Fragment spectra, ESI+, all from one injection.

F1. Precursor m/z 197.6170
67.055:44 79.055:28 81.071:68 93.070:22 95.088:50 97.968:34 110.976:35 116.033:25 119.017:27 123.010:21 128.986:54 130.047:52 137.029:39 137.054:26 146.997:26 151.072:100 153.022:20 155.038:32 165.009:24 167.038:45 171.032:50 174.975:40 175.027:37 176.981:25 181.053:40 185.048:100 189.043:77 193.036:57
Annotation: Not annotated. RT = 6.5 min

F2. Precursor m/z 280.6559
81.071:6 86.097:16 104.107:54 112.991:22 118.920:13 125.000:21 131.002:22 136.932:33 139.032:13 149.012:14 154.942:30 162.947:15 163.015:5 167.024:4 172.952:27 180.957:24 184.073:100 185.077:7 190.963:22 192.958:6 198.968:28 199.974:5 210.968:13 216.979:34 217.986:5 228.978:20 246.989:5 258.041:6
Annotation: Reads as inorganic or metal-containing ion. A better scan would help confirm this. Estimated probability 0.78. RT = 6.6 min

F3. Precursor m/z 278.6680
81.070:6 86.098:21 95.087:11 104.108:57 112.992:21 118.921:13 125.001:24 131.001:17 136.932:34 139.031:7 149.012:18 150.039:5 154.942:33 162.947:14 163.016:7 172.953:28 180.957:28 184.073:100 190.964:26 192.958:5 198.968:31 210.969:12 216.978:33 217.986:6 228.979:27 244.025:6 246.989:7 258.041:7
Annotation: Not annotated. RT = 6.6 min

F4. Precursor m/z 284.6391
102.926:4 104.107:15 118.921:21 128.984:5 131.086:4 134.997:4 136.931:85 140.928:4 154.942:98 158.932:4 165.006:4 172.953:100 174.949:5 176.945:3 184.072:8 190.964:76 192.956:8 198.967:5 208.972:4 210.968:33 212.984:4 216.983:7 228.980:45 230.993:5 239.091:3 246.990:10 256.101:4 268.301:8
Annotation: Reads as inorganic or metal-containing ion. Estimated probability 0.80. RT = 6.7 min

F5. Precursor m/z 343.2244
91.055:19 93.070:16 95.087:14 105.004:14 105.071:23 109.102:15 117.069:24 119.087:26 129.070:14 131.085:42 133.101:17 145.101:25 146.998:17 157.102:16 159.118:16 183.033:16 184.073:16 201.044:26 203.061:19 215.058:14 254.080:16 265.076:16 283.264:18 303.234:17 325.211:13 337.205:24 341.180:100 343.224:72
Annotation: Composition C20H32NaO3+; not identified further. RT = 6.7 min

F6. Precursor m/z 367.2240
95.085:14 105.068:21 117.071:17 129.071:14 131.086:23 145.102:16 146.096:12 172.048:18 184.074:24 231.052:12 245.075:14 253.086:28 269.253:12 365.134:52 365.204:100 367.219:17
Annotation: Fragments with one fitting formula: 145.102 C11H13+, 131.086 C10H11+, 95.085 C7H11+. RT = 6.8 min

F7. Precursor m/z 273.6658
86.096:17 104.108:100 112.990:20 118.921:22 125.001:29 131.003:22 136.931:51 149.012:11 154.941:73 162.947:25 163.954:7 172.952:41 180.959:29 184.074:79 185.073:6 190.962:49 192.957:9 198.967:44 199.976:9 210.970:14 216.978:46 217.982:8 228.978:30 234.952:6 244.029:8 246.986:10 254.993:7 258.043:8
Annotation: Reads as inorganic or metal-containing ion. Estimated probability 0.80. RT = 6.8 min

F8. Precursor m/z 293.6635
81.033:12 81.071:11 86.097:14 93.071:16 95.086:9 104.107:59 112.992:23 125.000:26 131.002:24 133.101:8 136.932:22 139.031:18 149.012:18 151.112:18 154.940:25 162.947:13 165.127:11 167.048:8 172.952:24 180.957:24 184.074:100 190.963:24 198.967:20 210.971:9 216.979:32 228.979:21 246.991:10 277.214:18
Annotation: Fragments with one fitting formula: 93.071 C7H9+, 86.097 C5H12N+, 81.071 C6H9+, 81.033 C5H5O+. RT = 6.8 min

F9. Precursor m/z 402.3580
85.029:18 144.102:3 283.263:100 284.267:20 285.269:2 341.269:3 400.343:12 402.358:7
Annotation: Tentatively 2-hexadecanoyloxyethyl-bis(2-hydroxyethyl)-methylazanium, CCCCCCCCCCCCCCCC(=O)OCC[N+](C)(CCO)CCO or a related isomer (C23H48NO4, [M]+). Estimated probability 0.69. RT = 6.9 min.
Peak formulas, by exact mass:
85.029 C4H5O2+
283.263 C18H35O2+
402.358 C23H48NO4+ (precursor)
Ranked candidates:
2-hexadecanoyloxyethyl-bis(2-hydroxyethyl)-methylazanium, CCCCCCCCCCCCCCCC(=O)OCC[N+](C)(CCO)CCO as [M]+, p=0.69
2-[2-[2-(methylamino)ethoxy]ethoxy]ethyl hexadecanoate, CCCCCCCCCCCCCCCC(=O)OCCOCCOCCNC as [M+H]+, p=0.03
other, p=0.28

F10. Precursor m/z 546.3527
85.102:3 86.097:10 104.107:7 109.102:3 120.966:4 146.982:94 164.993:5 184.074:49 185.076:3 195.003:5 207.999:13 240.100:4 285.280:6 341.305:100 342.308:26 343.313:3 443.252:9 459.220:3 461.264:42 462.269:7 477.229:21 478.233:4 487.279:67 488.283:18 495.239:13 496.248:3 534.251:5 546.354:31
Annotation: Composition C26H54NNaO7P+; not identified further. Likely class: Glycerophospholipids. Estimated probability 1.00. RT = 6.9 min.
Peak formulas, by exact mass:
86.097 C5H12N+
104.107 C5H14NO+
146.982 C2H5NaO4P+
164.993 C2H7NaO5P+
195.003 C3H9NaO6P+
207.999 C3H8NNaO6P+
285.280 C18H37O2+
461.264 C21H43NaO7P+
487.279 C23H45NaO7P+
546.354 C26H54NNaO7P+ (precursor)

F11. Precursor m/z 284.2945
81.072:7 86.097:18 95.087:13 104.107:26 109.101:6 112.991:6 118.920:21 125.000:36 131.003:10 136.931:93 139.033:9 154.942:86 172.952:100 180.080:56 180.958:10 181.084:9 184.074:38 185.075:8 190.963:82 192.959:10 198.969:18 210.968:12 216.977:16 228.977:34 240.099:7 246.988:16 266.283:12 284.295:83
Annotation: Fragments with one fitting formula: 104.107 C5H14NO+, 86.097 C5H12N+. Often a marker: 104.107 (choline); isomers are possible. RT = 6.9 min

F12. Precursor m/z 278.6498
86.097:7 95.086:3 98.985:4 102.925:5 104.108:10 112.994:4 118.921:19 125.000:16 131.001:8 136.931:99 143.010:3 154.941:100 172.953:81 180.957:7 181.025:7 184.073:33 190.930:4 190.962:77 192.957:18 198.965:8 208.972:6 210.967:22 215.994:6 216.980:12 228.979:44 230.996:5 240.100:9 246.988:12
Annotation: Reads as inorganic or metal-containing ion. A better scan would help confirm this. Estimated probability 0.78. RT = 7.0 min

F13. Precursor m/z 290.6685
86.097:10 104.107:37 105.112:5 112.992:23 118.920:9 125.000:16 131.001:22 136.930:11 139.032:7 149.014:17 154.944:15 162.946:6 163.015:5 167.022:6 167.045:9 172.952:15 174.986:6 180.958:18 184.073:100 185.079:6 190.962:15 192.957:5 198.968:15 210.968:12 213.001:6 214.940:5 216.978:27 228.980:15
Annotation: Fragments with one fitting formula: 86.097 C5H12N+. RT = 7.0 min

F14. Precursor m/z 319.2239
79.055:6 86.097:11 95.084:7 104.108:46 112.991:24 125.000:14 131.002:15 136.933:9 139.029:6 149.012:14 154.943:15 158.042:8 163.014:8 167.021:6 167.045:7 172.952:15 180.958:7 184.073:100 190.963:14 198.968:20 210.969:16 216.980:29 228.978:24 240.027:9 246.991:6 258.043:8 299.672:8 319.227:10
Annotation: Fragments with one fitting formula: 104.108 C5H14NO+, 86.097 C5H12N+. Often a marker: 104.108 (choline); isomers are possible. RT = 7.1 min

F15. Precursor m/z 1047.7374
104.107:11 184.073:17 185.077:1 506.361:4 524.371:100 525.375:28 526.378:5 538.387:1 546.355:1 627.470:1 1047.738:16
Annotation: Composition C52H109N2O14P2+; not identified further. Much of the strong signal is not assigned to this ion. RT = 7.1 min

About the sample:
Species: Mus musculus
MS platform: impact
Preparation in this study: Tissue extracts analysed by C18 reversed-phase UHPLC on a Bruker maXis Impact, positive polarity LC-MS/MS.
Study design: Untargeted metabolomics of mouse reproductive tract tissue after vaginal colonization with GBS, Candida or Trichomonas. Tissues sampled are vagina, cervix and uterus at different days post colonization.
Material: uterus
Method: C18 RP-UHPLC positive maXis Impact
Treatment: GBS colonization
MassIVE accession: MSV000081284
